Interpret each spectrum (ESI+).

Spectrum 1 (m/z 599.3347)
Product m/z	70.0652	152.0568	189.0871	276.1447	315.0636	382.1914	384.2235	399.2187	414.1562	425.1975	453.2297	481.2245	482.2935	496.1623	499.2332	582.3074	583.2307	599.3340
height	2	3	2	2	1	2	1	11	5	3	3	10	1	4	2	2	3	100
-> Neutral losses: NH3 to 582.3074. Fragments with one fitting formula: 70.0652 C4H8N+. Possible markers: 70.0652 (proline immonium). Observed at 155 s.

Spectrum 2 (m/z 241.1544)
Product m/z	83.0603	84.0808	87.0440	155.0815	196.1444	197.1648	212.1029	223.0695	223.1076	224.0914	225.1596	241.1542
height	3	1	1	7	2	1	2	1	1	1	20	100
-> Tentative composition C12H21N2O3+. Observed at 155 s.

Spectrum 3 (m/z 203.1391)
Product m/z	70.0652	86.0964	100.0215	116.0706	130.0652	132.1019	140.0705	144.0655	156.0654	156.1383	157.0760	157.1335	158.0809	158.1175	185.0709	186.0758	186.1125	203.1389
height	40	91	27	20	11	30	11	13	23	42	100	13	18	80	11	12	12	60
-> Ion formula C9H19N2O3+; adduct and structure open. Likely class: Carboxylic acids and derivatives. (p = 0.98). Observed at 156 s.
Fragment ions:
70.0652: C4H8N+
86.0964: C5H12N+
116.0706: C5H10NO2+ (loss of C4H9NO)
132.1019: C6H14NO2+ (loss of C3H5NO)
140.0705: C7H10NO2+ (loss of C2H9NO)
144.0655: C6H10NO3+ (loss of C3H9N)
157.1335: C8H17N2O+ (loss of CH2O2)
158.1175: C8H16NO2+ (loss of CH3NO)
186.1125: C9H16NO3+ (loss of NH3)
203.1389: C9H19N2O3+ precursor
Possible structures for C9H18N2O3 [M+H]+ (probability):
0.07 Ala-Leu, CC(C)CC(NC(=O)C(C)N)C(=O)O
0.05 H-Beta-Ala-Leu-OH, CC(C)CC(NC(=O)CCN)C(=O)O
0.03 2-(3-aminopropanoylamino)-3-methylpentanoic acid, CCC(C)C(NC(=O)CCN)C(=O)O
0.85 not listed

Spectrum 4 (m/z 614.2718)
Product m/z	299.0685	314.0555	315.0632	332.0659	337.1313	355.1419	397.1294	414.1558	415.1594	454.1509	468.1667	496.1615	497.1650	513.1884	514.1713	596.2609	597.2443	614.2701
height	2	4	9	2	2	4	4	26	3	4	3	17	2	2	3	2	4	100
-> Neutral losses: NH3 to 597.2443. Ranked ion formulas (unconfirmed): C31H40N3O10+ 0.26. Observed at 156 s.

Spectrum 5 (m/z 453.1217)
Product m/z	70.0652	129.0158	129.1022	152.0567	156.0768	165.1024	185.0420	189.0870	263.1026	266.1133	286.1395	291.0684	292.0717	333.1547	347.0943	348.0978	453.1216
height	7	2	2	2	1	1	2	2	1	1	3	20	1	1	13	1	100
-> Neutral losses: C6H10O5 to 291.0684. Fragments with one fitting formula: 165.1024 C9H13N2O+, 129.1022 C6H13N2O+, 70.0652 C4H8N+. Possible markers: 70.0652 (proline immonium). Observed at 158 s.

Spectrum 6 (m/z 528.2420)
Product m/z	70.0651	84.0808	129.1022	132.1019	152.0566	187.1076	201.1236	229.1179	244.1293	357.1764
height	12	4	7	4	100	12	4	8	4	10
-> Fragments with one fitting formula: 129.1022 C6H13N2O+, 70.0651 C4H8N+. Observed at 158 s.

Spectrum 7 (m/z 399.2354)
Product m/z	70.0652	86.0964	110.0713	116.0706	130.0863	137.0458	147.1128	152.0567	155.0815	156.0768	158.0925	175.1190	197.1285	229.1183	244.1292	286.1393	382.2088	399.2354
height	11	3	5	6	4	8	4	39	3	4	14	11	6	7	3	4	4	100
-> Tentatively Pyroglutamylisoleucylarginine, CCC(C)C(NC(=O)C1CCC(=O)N1)C(=O)NC(CCCN=C(N)N)C(=O)O or a related isomer (C17H30N6O5, [M+H]+). (p = 0.58). Observed at 159 s.
Fragment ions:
70.0652: C4H8N+
86.0964: C5H12N+
110.0713: C5H8N3+
116.0706: C5H10NO2+
130.0863: C6H12NO2+
137.0458: C5H5N4O+
147.1128: C6H15N2O2+
152.0567: C5H6N5O+
155.0815: C7H11N2O2+
156.0768: C6H10N3O2+
158.0925: C6H12N3O2+
175.1190: C6H15N4O2+
197.1285: C10H17N2O2+
229.1183: C10H17N2O4+
244.1292: C10H18N3O4+
286.1393: C12H20N3O5+
382.2088: C17H28N5O5+ (loss of NH3)
399.2354: C17H31N6O5+ precursor
Possible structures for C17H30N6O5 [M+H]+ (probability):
0.20 Pyroglutamylisoleucylarginine, CCC(C)C(NC(=O)C1CCC(=O)N1)C(=O)NC(CCCN=C(N)N)C(=O)O
0.13 CC(C)CC(NC(=O)C1CCC(=O)N1)C(=O)NC(CCCN=C(N)N)C(=O)O
0.67 not listed

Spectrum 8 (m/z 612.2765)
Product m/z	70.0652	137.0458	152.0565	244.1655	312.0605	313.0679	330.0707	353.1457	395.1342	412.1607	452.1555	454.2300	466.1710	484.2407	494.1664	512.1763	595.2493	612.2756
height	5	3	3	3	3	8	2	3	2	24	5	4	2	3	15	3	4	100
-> Neutral losses: NH3 to 595.2493. Fragments with one fitting formula: 137.0458 C5H5N4O+, 70.0652 C4H8N+. Possible markers: 70.0652 (proline immonium). Ranked ion formulas (unconfirmed): C29H38N7O8+ 0.14. Observed at 159 s.

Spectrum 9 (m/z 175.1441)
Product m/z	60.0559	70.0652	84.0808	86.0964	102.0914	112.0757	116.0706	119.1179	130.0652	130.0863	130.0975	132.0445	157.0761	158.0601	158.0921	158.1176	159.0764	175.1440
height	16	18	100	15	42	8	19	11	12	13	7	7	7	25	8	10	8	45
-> Likely formula C8H18N2O2 ([M+H]+, ion C8H19N2O2+). Likely class: Carboxylic acids and derivatives. (p = 0.85). Observed at 161 s.
Fragment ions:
70.0652: C4H8N+
84.0808: C5H10N+ (loss of C3H9NO2)
86.0964: C5H12N+ (loss of C3H7NO2)
102.0914: C5H12NO+ (loss of C3H7NO)
112.0757: C6H10NO+ (loss of C2H9NO)
116.0706: C5H10NO2+ (loss of C3H9N)
119.1179: C5H15N2O+ (loss of C3H4O)
130.0863: C6H12NO2+ (loss of C2H7N)
158.1176: C8H16NO2+ (loss of NH3)
175.1440: C8H19N2O2+ precursor
Possible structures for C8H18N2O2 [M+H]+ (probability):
0.15 N-(5-aminopentyl)-N-hydroxypropanamide, CCC(=O)N(O)CCCCCN (in silico)
0.85 not listed

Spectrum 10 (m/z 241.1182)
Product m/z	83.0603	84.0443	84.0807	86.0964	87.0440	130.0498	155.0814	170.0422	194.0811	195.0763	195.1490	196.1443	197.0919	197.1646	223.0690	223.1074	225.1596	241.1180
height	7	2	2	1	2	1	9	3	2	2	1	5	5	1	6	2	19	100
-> Likely formula C11H16N2O4 ([M+H]+, ion C11H17N2O4+). Observed at 161 s.

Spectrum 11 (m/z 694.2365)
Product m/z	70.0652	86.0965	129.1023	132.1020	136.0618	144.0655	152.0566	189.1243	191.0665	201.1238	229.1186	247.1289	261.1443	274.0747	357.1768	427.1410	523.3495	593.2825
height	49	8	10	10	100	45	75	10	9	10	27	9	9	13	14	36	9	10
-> Fragments with one fitting formula: 144.0655 C6H10NO3+, 136.0618 C5H6N5+, 132.1020 C6H14NO2+, 129.1023 C6H13N2O+, 86.0965 C5H12N+, 70.0652 C4H8N+. Possible markers: 136.0618 (protonated adenine), 70.0652 (proline immonium). Observed at 162 s.

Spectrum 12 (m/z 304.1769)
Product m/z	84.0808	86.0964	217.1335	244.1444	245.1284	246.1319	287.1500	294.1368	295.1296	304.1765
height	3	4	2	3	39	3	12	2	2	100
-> [M+H]+ of C15H21N5O2; probably N=C(N)NCCCC1NC(=O)C(Cc2ccccc2)NC1=O or a near isomer. Likely class: Carboxylic acids and derivatives. (p = 0.73). Observed at 162 s.
Fragment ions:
84.0808: C5H10N+
86.0964: C5H12N+
217.1335: C13H17N2O+ (loss of C2H5N3O)
244.1444: C14H18N3O+ (loss of CH4N2O)
245.1284: C14H17N2O2+ (loss of CH5N3)
287.1500: C15H19N4O2+ (loss of NH3)
304.1765: C15H22N5O2+ precursor
Possible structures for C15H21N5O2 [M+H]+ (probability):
0.73 N=C(N)NCCCC1NC(=O)C(Cc2ccccc2)NC1=O
0.27 not listed

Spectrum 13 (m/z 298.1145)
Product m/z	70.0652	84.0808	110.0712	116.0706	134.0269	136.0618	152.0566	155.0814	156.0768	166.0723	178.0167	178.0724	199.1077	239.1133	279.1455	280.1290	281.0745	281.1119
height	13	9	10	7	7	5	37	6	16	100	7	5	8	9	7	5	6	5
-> Tentative composition C11H16N5O5+. Likely class: Purine nucleosides. (p = 0.86). Observed at 163 s.
Fragment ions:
70.0652: C4H8N+
84.0808: C5H10N+
110.0712: C5H8N3+
116.0706: C5H10NO2+
136.0618: C5H6N5+
152.0566: C5H6N5O+
155.0814: C7H11N2O2+
156.0768: C6H10N3O2+
166.0723: C6H8N5O+
178.0724: C7H8N5O+
199.1077: C9H15N2O3+ (loss of C2HN3O2)
239.1133: C10H15N4O3+ (loss of CHNO2)

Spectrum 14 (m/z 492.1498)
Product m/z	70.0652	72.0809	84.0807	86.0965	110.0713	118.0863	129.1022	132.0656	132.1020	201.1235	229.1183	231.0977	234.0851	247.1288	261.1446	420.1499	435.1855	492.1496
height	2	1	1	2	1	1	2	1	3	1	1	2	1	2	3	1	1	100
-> Fragments with one fitting formula: 132.1020 C6H14NO2+, 132.0656 C5H10NO3+, 129.1022 C6H13N2O+, 118.0863 C5H12NO2+, 110.0713 C5H8N3+, 86.0965 C5H12N+, 84.0807 C5H10N+, 72.0809 C4H10N+, 70.0652 C4H8N+. Possible markers: 110.0713 (histidine immonium), 86.0965 (leucine or isoleucine immonium), 84.0807 (lysine or pipecolate immonium). Observed at 164 s.

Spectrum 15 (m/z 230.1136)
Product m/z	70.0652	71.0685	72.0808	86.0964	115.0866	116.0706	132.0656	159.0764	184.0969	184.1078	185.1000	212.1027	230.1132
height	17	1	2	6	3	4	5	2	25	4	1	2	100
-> Likely formula C9H15N3O4 ([M+H]+, ion C9H16N3O4+). (p = 0.87). Observed at 165 s.
Fragment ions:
70.0652: C4H8N+
72.0808: C4H10N+
86.0964: C5H12N+
115.0866: C5H11N2O+
116.0706: C5H10NO2+
132.0656: C5H10NO3+ (loss of C4H6N2O)
159.0764: C6H11N2O3+ (loss of C3H5NO)
184.1078: C8H14N3O2+ (loss of CH2O2)
212.1027: C9H14N3O3+ (loss of H2O)
230.1132: C9H16N3O4+ precursor

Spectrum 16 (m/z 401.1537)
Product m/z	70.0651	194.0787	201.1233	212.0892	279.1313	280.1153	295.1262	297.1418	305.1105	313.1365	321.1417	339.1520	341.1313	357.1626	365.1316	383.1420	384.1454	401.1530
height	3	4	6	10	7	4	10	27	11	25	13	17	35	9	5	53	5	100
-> Likely formula C15H26N2O9 ([M+Na]+, ion C15H26N2NaO9+). Another ion of the same compound would help confirm this. (p = 0.88). Observed at 168 s.
Fragment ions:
70.0651: C4H8N+
194.0787: C8H13NNaO3+
201.1233: C9H17N2O3+
212.0892: C8H15NNaO4+
279.1313: C12H20N2NaO4+
280.1153: C12H19NNaO5+
295.1262: C12H20N2NaO5+
297.1418: C12H22N2NaO5+
313.1365: C12H22N2NaO6+ (loss of C3H4O3)
321.1417: C14H22N2NaO5+ (loss of CH4O4)
339.1520: C14H24N2NaO6+ (loss of CH2O3)
341.1313: C13H22N2NaO7+ (loss of C2H4O2)
357.1626: C14H26N2NaO7+ (loss of CO2)
383.1420: C15H24N2NaO8+ (loss of H2O)
401.1530: C15H26N2NaO9+ precursor

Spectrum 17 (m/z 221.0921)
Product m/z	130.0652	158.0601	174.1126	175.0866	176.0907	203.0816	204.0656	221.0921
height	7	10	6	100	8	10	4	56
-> [M+H]+ of C11H12N2O3; best candidate, uncertain: Oxindolylalanine, NC(CC1C(=O)Nc2ccccc21)C(=O)O. (p = 0.62). Observed at 170 s.
Fragment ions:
130.0652: C9H8N+ (loss of C2H5NO3)
158.0601: C10H8NO+ (loss of CH5NO2)
175.0866: C10H11N2O+ (loss of CH2O2)
203.0816: C11H11N2O2+ (loss of H2O)
204.0656: C11H10NO3+ (loss of NH3)
221.0921: C11H13N2O3+ precursor
Possible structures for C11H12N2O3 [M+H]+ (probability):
0.62 Oxindolylalanine, NC(CC1C(=O)Nc2ccccc21)C(=O)O
0.04 O=C(O)C1CC2c3ccccc3NOC2N1
0.04 2-(3-amino-2-oxo-3,4-dihydro-1H-quinolin-4-yl)acetic acid, NC1C(=O)Nc2ccccc2C1CC(=O)O
0.03 O=C(O)C1CC2(O)c3ccccc3NC2N1
0.27 not listed

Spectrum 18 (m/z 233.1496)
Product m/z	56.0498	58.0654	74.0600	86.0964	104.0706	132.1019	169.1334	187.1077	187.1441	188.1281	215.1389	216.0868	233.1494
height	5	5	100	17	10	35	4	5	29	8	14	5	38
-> Likely formula C10H20N2O4 ([M+H]+, ion C10H21N2O4+). Likely class: Carboxylic acids and derivatives. (p = 0.96). Observed at 173 s.
Fragment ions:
56.0498: C3H6N+
58.0654: C3H8N+
74.0600: C3H8NO+
86.0964: C5H12N+
104.0706: C4H10NO2+
132.1019: C6H14NO2+
169.1334: C9H17N2O+ (loss of CH2O2 + H2O)
187.1077: C8H15N2O3+ (loss of C2H6O)
187.1441: C9H19N2O2+ (loss of CH2O2)
188.1281: C9H18NO3+ (loss of CH3NO)
215.1389: C10H19N2O3+ (loss of H2O)
233.1494: C10H21N2O4+ precursor
Possible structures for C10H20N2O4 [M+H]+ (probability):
0.30 Threonylleucine, CC(C)CC(NC(=O)C(N)C(C)O)C(=O)O
0.10 Thr-Ile, CCC(C)C(NC(=O)C(N)C(C)O)C(=O)O
0.60 not listed

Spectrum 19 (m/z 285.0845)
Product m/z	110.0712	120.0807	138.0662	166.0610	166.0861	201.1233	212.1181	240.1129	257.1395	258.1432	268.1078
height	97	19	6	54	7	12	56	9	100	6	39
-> Fragments with one fitting formula: 138.0662 C6H8N3O+, 120.0807 C8H10N+, 110.0712 C5H8N3+. Possible markers: 120.0807 (phenylalanine immonium), 110.0712 (histidine immonium). Observed at 178 s.

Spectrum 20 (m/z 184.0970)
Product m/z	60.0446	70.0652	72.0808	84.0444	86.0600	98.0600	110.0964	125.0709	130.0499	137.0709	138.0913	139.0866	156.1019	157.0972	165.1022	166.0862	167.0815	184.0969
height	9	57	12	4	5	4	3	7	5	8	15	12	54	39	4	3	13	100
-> Likely formula C9H13NO3 ([M+H]+, ion C9H14NO3+). (p = 0.73). Observed at 179 s.
Fragment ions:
60.0446: C2H6NO+
70.0652: C4H8N+
72.0808: C4H10N+
84.0444: C4H6NO+
86.0600: C4H8NO+ (loss of C5H6O2)
98.0600: C5H8NO+ (loss of C4H6O2)
110.0964: C7H12N+ (loss of C2H2O3)
130.0499: C5H8NO3+ (loss of C4H6)
138.0913: C8H12NO+ (loss of CH2O2)
156.1019: C8H14NO2+ (loss of CO)
166.0862: C9H12NO2+ (loss of H2O)
184.0969: C9H14NO3+ precursor

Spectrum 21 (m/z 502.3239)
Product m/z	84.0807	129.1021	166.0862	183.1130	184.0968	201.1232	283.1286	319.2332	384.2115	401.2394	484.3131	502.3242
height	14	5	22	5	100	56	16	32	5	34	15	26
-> Likely NCCCCCN(O)C(=O)CCC(=O)NCCCCCN(O)C(=O)CCC(=O)NCCCCC=O (C23H43N5O7, [M+H]+). Likely class: Fatty Acyls. (p = 0.70). Observed at 180 s.
Fragment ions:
84.0807: C5H10N+
129.1021: C6H13N2O+
166.0862: C9H12NO2+
183.1130: C9H15N2O2+
184.0968: C9H14NO3+ (*C(=O)CCC(=O)NCCCCC=O)
201.1232: C9H17N2O3+ (*C(=O)CCC(=O)N(O)CCCCCN)
283.1286: C13H19N2O5+
319.2332: C14H31N4O4+ (*N(O)CCCCCNC(=O)CCC(=O)N(O)CCCCCN)
401.2394: C18H33N4O6+ (*C(=O)CCC(=O)N(O)CCCCCNC(=O)CCC(=O)N(O)CCCCCN)
484.3131: C23H42N5O6+ (loss of H2O)
502.3242: C23H44N5O7+ precursor
Possible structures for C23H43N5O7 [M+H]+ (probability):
0.70 NCCCCCN(O)C(=O)CCC(=O)NCCCCCN(O)C(=O)CCC(=O)NCCCCC=O
0.30 not listed

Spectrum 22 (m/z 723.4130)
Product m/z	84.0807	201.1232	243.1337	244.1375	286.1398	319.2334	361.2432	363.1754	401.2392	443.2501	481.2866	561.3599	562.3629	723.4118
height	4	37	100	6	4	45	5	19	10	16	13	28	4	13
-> Tentatively CC(=O)N(O)CCCCCNC(=O)CCC(=O)N(O)CCCCCNC(=O)CCC(=O)N(O)CCCCCNCC1(O)OC(CO)C(O)C1O or a related isomer (C31H58N6O13, [M+H]+). Likely class: Organooxygen compounds. (p = 0.51). Observed at 182 s.
Fragment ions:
84.0807: C5H10N+
201.1232: C9H17N2O3+
243.1337: C11H19N2O4+
286.1398: C12H20N3O5+
319.2334: C14H31N4O4+
443.2501: C20H35N4O7+
481.2866: C20H41N4O9+
561.3599: C25H49N6O8+
723.4118: C31H59N6O13+ precursor
Possible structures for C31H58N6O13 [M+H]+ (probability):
0.18 CC(=O)N(O)CCCCCNC(=O)CCC(=O)N(O)CCCCCNC(=O)CCC(=O)N(O)CCCCCNCC1(O)OC(CO)C(O)C1O
0.82 not listed

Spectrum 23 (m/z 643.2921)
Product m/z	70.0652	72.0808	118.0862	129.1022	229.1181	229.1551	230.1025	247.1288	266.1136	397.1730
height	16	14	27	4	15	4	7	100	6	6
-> Fragments with one fitting formula: 118.0862 C5H12NO2+, 72.0808 C4H10N+, 70.0652 C4H8N+. Possible markers: 70.0652 (proline immonium). Observed at 183 s.

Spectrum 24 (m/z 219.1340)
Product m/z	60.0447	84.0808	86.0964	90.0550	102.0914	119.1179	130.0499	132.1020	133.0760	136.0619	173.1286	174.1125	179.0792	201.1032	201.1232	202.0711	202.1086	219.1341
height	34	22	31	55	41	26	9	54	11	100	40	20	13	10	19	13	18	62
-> Likely formula C9H18N2O4 ([M+H]+, ion C9H19N2O4+). Likely class: Carboxylic acids and derivatives. (p = 0.96). Observed at 184 s.
Fragment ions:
60.0447: C2H6NO+
84.0808: C5H10N+
86.0964: C5H12N+
90.0550: C3H8NO2+
102.0914: C5H12NO+
119.1179: C5H15N2O+
130.0499: C5H8NO3+ (loss of C4H11NO)
132.1020: C6H14NO2+ (loss of C3H5NO2)
133.0760: C8H9N2+ (loss of CH10O4)
173.1286: C8H17N2O2+ (loss of CH2O2)
174.1125: C8H16NO3+ (loss of CH3NO)
201.1232: C9H17N2O3+ (loss of H2O)
219.1341: C9H19N2O4+ precursor
Possible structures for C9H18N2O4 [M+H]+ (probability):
0.13 Serylleucine, CC(C)CC(NC(=O)C(N)CO)C(=O)O
0.04 Ser-Ile, CCC(C)C(NC(=O)C(N)CO)C(=O)O
0.83 not listed

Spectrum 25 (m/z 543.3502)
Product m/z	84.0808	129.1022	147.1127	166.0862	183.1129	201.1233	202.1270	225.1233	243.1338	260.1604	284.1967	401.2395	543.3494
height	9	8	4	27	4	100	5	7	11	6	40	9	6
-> Tentatively CC(=O)N(O)CCCCCNC(=O)CCC(=O)N(O)CC=CCCNC(=O)CCC(=O)NCCCCCN or a related isomer (C25H46N6O7, [M+H]+). (p = 0.52). Observed at 185 s.
Fragment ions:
84.0808: C5H10N+
129.1022: C6H13N2O+
147.1127: C6H15N2O2+
166.0862: C9H12NO2+
183.1129: C9H15N2O2+
201.1233: C9H17N2O3+
225.1233: C11H17N2O3+
243.1338: C11H19N2O4+
260.1604: C11H22N3O4+
284.1967: C14H26N3O3+
401.2395: C18H33N4O6+
543.3494: C25H47N6O7+ precursor
Possible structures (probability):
0.30 deferoxamine, CC(=O)N(O)CCCCCNC(=O)CCC(=O)N(O)CCCCCNC(=O)CCC(=O)N(O)CCCCCN as [M+H-H2O]+
0.12 CC(=O)N(O)CCCCCNC(=O)CCC(=O)N(O)CC=CCCNC(=O)CCC(=O)NCCCCCN as [M+H]+
0.03 CC(=O)NCC=CCCNC(=O)CCC(=O)N(O)CCCCCNC(=O)CCC(=O)N(O)CCCCCN as [M+H]+ (in silico)
0.55 not listed

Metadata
Species: Micromonospora chokoriensis
Instrument: Q Exactive
Study design: Micromonospora chokoriensis strains were grown on A1 agar and extracted to look for desferrioxamine and ferrioxamine siderophores.
Method: Q Exactive
Medium: A1 agar
Extract: Bligh and Dyer extraction, lower layer, methanol reconstituted
Data set: Micromonospora DesFerrioxamines
